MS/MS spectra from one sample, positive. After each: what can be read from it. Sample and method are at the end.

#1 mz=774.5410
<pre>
- (120.9663,16)
- (145.9981,4)
- (164.0087,23) [C2H8NNaO4P+]
- (184.0738,100)
- (185.0774,19)
- (186.0782,6)
- (307.3003,11) [C21H39O+]
- (445.2701,3)
- (463.2230,15) [C23H37NaO6P+]
- (611.5412,5) [C41H71O3+]
- (633.5237,30)
- (651.5339,4)
- (731.5004,37) [C41H73NaO7P+ (C2H5N lost)]
- (774.5433,4) [C43H78NNaO7P+ precursor]
</pre>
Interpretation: Best ion formula, uncertain: C43H78NNaO7P+. Class: Glycerophospholipids. This scan alone may not settle the call. RT = 21.9 min

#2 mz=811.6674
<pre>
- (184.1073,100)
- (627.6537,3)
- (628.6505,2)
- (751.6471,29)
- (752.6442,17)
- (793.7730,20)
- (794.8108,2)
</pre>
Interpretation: Best ion formula, uncertain: C47H92N2O6P+. This scan alone may not settle the call. Some main peaks are unassigned, so the spectrum may be mixed. RT = 22.1 min

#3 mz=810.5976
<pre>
- (146.9822,100) [C2H5NaO4P+]
- (184.0739,47)
- (265.2533,3)
- (467.2547,6) [C23H41NaO6P+]
- (469.2706,2)
- (605.5522,46) [C39H73O4+]
- (606.5560,14)
- (627.5334,70)
- (628.5378,22)
- (751.5259,24) [C41H77NaO8P+ (C3H9N lost)]
- (752.5319,8)
- (810.6009,9) [C44H86NNaO8P+ precursor]
</pre>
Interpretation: Ion formula C44H86NNaO8P+; adduct and structure open. This scan alone may not settle the call. RT = 22.0 min

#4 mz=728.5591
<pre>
- (337.3205,20)
- (390.4061,3)
- (392.3181,100) [C24H42NO3+]
- (710.6113,14)
</pre>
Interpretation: Best ion formula, uncertain: C41H79NO7P+. This scan alone may not settle the call. RT = 22.1 min

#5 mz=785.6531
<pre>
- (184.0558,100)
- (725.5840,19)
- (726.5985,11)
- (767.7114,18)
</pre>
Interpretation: Best ion formula, uncertain: C45H90N2O6P+. Some main peaks are unassigned, so the spectrum may be mixed. RT = 22.0 min

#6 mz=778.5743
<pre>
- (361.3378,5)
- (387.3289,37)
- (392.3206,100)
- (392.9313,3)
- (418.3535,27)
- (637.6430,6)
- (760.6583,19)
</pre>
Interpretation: Best ion formula, uncertain: C45H81NO7P+. This scan alone may not settle the call. RT = 22.0 min

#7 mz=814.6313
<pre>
- (184.0252,100) [C7H6NO5+]
- (185.0478,11) [C11H7NO2+•]
- (186.0612,5)
- (630.5889,3)
- (753.6594,7)
- (754.5941,32)
- (755.5751,6)
- (795.7327,8)
- (796.7874,3)
</pre>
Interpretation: Best ion formula, uncertain: C46H89NO8P+. This scan alone may not settle the call. RT = 22.1 min

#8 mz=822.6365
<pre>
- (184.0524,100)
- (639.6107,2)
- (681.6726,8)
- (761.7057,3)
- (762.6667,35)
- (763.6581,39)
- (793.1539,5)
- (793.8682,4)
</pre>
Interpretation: Ion C48H89NO7P+, likely [M+H]+ of C48H88NO7P; structure open. This scan alone may not settle the call. RT = 22.3 min

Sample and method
MS platform: LTQ Velos ETD
Method: LC-MS/MS lipidomics positive mode
Run type: pooled QC
Data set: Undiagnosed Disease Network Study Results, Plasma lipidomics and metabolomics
